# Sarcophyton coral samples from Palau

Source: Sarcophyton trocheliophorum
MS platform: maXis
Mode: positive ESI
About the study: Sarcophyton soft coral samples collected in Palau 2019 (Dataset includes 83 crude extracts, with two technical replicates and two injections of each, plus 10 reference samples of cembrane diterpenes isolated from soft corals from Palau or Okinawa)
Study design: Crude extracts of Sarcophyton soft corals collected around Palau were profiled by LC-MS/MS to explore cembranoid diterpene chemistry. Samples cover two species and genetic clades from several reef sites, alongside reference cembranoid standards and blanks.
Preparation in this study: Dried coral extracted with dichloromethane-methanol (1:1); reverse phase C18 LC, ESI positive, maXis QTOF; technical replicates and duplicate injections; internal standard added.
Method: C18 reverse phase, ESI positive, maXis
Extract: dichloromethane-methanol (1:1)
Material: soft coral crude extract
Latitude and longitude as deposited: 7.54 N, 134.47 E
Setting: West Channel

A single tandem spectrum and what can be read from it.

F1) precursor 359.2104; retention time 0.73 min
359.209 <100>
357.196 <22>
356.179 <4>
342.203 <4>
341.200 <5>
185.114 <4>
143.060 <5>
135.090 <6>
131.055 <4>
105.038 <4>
Fragments with one fitting formula: 143.060 C9H7N2+.
